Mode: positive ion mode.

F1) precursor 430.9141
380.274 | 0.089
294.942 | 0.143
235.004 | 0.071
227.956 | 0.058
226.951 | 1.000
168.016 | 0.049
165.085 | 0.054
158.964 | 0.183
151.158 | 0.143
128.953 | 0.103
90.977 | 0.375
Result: Likely inorganic or metal-containing ion. Estimated probability 0.80. Retention time: 600 s.

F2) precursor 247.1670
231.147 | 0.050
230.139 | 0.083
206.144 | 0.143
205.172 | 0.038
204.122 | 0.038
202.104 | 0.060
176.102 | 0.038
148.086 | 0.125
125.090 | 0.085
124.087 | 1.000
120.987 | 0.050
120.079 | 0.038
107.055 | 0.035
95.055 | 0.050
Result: Tentative composition C12H19N6+. A better scan would help confirm this. Estimated probability 0.90. Retention time: 598 s.
Peak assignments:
  m/z 230.139 C12H16N5+ loss of NH3
  m/z 148.086 C8H10N3+ loss of C4H9N3
  m/z 124.087 C6H10N3+

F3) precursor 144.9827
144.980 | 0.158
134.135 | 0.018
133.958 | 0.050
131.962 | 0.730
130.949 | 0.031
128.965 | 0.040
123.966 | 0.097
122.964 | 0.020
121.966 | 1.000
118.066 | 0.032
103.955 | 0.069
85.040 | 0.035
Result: Likely inorganic or metal-containing ion. Estimated probability 0.80. Retention time: 585 s.

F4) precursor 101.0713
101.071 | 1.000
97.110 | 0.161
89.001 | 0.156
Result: Tentative composition C4H9N2O+. A better scan would help confirm this. Retention time: 535 s.

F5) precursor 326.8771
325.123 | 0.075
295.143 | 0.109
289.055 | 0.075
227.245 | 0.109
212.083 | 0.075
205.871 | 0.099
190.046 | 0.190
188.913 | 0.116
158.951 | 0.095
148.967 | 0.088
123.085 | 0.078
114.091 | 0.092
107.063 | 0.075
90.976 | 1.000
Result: Likely salt cluster ion: C2H4O4Cl2F3Na3K+. A better scan would help confirm this. Estimated probability 0.95. Retention time: 594 s.

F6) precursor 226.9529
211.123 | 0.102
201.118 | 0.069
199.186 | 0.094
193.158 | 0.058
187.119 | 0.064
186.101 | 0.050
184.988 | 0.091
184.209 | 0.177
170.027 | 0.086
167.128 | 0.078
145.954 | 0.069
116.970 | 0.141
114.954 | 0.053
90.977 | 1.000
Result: Likely salt cluster ion: C3HO4F3Na3+. A better scan would help confirm this. Estimated probability 0.95. Retention time: 594 s.

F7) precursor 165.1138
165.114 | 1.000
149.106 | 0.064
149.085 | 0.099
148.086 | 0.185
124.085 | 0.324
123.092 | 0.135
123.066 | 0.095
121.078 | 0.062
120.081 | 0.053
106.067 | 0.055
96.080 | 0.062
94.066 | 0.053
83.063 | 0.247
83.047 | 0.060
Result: Tentative composition C8H13N4+. Retention time: 598 s.

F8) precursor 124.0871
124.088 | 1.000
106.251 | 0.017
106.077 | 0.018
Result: Composition C6H10N3+; not identified further. A better scan would help confirm this. Retention time: 481 s.

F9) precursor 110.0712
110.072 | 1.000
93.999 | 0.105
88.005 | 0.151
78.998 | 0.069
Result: Likely formula C5H7N3 ([M+H]+, ion C5H8N3+). Retention time: 588 s.

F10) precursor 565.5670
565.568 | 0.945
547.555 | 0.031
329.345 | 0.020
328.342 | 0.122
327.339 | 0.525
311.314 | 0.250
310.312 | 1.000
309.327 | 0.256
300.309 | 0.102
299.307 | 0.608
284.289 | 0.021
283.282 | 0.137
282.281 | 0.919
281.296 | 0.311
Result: [M+H]+ of C36H72N2O2; probably N-[2-(hexadecanoylamino)ethyl]octadecanamide, CCCCCCCCCCCCCCCCCC(=O)NCCNC(=O)CCCCCCCCCCCCCCC or a near isomer. Class: Fatty Acyls. Estimated probability 0.73. Retention time: 575 s.
Ranked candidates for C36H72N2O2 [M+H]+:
  0.73 N-[2-(hexadecanoylamino)ethyl]octadecanamide, CCCCCCCCCCCCCCCCCC(=O)NCCNC(=O)CCCCCCCCCCCCCCC
  0.27 other
Peak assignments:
  m/z 565.568 C36H73N2O2+ precursor
  m/z 327.339 C20H43N2O+
  m/z 310.312 C20H40NO+
  m/z 309.327 C20H41N2+
  m/z 299.307 C18H39N2O+
  m/z 282.281 C18H36NO+
  m/z 281.296 C18H37N2+

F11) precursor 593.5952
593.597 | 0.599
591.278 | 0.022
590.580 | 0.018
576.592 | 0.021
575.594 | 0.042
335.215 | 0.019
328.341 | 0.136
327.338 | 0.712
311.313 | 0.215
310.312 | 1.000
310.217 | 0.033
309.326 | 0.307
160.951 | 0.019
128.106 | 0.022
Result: [M+H]+ of C38H76N2O2; probably CCCCCCCCCCCCCCCCCC(=O)NCCNC(=O)CCCCCCCCCCCCCCCCC or a near isomer. Class: Fatty Acyls. Estimated probability 0.73. Retention time: 589 s.
Ranked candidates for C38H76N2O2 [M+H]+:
  0.73 CCCCCCCCCCCCCCCCCC(=O)NCCNC(=O)CCCCCCCCCCCCCCCCC
  0.27 other
Peak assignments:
  m/z 327.338 C20H43N2O+
  m/z 310.312 C20H40NO+
  m/z 309.326 C20H41N2+

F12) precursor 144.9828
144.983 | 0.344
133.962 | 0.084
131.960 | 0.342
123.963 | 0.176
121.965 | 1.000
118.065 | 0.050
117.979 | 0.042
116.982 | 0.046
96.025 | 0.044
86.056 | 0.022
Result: Likely inorganic or metal-containing ion. Estimated probability 0.80. Retention time: 554 s.

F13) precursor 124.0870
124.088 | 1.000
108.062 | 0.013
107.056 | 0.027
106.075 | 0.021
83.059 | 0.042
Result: Composition C6H10N3+; not identified further. Retention time: 588 s.

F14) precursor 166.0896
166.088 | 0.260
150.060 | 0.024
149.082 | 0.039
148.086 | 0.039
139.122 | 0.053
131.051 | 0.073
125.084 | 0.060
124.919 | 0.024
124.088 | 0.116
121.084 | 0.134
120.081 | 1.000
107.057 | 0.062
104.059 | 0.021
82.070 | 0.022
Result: Tentative composition C6H16NO2S+. A better scan would help confirm this. Retention time: 590 s.

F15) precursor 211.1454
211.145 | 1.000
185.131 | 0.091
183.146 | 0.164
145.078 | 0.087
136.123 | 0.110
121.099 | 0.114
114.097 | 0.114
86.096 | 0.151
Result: Tentative composition C11H19N2O2+. A better scan would help confirm this. Retention time: 506 s.

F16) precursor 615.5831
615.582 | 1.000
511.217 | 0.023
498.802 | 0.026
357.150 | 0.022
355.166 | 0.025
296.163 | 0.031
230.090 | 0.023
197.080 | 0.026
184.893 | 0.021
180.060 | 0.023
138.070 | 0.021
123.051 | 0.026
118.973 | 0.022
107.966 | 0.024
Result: Composition C38H76N2NaO2+; not identified further. Another ion of the same compound would help confirm this. Retention time: 592 s.

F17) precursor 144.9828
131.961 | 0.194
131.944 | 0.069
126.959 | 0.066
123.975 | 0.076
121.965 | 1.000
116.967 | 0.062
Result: Tentative composition C5H2N2NaS+. A better scan would help confirm this. Some main peaks are unassigned, so the spectrum may be mixed. Retention time: 521 s.

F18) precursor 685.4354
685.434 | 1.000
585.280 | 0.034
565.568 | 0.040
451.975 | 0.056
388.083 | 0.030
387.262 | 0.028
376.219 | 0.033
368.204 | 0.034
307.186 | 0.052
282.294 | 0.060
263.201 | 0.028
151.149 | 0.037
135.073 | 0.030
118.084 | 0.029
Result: Tentative composition C42H63NaO4P+. A better scan would help confirm this. Retention time: 575 s.

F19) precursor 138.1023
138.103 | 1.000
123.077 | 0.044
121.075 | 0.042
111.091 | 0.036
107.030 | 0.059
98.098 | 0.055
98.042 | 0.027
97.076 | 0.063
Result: Composition C7H12N3+; not identified further. Retention time: 599 s.

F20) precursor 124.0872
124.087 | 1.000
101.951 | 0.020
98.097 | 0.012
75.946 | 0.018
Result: Tentative composition C6H10N3+. Retention time: 515 s.

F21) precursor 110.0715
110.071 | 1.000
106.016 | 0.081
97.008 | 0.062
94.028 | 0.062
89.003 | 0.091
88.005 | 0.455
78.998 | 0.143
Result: Composition C5H8N3+; not identified further. A better scan would help confirm this. Retention time: 555 s.

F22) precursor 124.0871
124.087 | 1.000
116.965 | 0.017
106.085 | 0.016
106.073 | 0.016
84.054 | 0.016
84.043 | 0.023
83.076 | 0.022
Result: Composition C6H10N3+; not identified further. A better scan would help confirm this. Retention time: 490 s.

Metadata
Species named by the depositors: Homo sapiens
MS platform: maXis
Setting: aerobic
Strain: Lactobacillus crispatus MV-3A-US
Medium: brain heart infusion broth
Material: culture supernatant
Extract: SPE, 100% methanol elution
Method: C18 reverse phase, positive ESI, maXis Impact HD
Dataset: HMP cultures full set
Tags: bacteria, cultures, gut
